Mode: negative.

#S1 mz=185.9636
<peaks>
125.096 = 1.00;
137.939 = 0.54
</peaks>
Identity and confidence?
Reads as inorganic or metal-containing ion. A better scan would help confirm this. (p = 0.78). Observed at 828 s. Collision energy 35.

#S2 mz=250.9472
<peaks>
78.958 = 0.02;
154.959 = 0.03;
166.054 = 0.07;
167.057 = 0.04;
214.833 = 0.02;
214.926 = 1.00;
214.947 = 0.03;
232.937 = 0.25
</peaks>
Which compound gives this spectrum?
Reads as inorganic or metal-containing ion. (p = 0.80). Observed at 831 s. Collision energy 35.

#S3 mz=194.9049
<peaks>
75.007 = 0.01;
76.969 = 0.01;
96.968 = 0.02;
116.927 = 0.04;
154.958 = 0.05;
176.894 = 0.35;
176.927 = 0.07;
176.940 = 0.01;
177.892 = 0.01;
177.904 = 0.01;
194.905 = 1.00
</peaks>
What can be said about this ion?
Reads as inorganic or metal-containing ion. (p = 0.80). Observed at 835 s. Collision energy 35.

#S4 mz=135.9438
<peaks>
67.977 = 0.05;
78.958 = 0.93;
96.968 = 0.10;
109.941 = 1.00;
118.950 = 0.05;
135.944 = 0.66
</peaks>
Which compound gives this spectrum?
Reads as inorganic or metal-containing ion. (p = 0.80). Observed at 839 s. Collision energy 35.

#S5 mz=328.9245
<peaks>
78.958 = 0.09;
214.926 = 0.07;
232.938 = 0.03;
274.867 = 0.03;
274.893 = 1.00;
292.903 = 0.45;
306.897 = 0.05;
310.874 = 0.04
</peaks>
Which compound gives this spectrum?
Reads as inorganic or metal-containing ion. (p = 0.80). Observed at 842 s. Collision energy 35.

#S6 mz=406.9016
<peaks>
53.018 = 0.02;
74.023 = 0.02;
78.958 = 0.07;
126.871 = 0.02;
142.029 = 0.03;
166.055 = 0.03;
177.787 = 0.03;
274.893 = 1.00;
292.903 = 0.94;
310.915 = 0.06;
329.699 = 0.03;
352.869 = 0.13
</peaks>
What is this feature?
Reads as inorganic or metal-containing ion. (p = 0.80). Observed at 849 s. Collision energy 35.

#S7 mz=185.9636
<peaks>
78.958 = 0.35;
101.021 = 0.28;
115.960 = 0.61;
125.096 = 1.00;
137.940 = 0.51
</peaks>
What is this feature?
Reads as inorganic or metal-containing ion. (p = 0.80). Observed at 853 s. Collision energy 35.

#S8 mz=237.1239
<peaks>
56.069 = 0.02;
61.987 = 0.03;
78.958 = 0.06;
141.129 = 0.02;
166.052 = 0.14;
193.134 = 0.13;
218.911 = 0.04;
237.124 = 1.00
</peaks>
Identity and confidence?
Tentative composition C12H17N2O3-. A better scan would help confirm this. Observed at 853 s. Collision energy 35.

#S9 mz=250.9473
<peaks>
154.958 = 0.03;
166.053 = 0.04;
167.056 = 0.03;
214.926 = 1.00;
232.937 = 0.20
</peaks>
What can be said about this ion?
Reads as inorganic or metal-containing ion. (p = 0.80). Observed at 857 s. Collision energy 35.

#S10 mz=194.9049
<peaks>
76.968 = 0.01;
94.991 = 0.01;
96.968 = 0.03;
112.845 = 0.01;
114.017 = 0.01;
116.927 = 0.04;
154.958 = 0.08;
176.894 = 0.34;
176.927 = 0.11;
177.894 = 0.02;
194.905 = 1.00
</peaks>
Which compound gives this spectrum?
Reads as inorganic or metal-containing ion. (p = 0.80). Observed at 860 s. Collision energy 35.

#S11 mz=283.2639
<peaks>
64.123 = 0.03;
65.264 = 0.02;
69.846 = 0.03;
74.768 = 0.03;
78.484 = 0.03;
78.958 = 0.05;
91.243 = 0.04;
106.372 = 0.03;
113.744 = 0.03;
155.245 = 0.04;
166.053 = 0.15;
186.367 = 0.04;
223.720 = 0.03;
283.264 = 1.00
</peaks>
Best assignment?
Tentative composition C18H35O2-. Observed at 864 s. Collision energy 35.

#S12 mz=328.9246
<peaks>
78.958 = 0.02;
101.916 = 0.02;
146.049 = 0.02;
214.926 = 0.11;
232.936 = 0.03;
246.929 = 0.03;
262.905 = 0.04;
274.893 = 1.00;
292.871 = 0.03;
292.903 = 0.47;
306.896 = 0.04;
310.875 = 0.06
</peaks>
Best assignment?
Reads as inorganic or metal-containing ion. (p = 0.80). Observed at 867 s. Collision energy 35.

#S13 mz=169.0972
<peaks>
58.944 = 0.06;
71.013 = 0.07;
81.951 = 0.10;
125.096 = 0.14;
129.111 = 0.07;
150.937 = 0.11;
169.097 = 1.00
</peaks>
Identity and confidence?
Tentative composition C8H13N2O2-. The call may need more than this one scan. Observed at 867 s. Collision energy 35.

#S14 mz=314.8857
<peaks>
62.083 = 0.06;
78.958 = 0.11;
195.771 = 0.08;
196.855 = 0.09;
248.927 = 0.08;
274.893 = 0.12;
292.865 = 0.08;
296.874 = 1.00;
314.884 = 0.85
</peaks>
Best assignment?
Reads as inorganic or metal-containing ion. A better scan would help confirm this. (p = 0.78). Observed at 867 s. Collision energy 35.

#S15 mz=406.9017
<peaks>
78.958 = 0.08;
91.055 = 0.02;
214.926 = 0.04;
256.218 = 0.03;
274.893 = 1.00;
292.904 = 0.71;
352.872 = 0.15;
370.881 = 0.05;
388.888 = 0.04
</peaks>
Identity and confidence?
Reads as inorganic or metal-containing ion. (p = 0.80). Observed at 874 s. Collision energy 35.

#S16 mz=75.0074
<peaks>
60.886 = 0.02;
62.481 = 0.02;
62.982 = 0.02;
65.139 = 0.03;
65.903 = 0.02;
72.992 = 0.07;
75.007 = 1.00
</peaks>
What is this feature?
Reads as inorganic or metal-containing ion. (p = 0.65). Observed at 874 s. Collision energy 35.

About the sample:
Species: Mus musculus
Acquired on: Thermo Q Exactive Orbitrap
Preparation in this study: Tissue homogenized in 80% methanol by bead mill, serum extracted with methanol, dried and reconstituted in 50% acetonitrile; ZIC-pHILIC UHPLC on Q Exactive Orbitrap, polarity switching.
Material: fetal brain
Genotype: wild type dam
Time: embryonic day 15
Health: normal pregnancy (euglycemic)
Treatment: 13C-glucose infusion of dam for 3 hours
Dataset: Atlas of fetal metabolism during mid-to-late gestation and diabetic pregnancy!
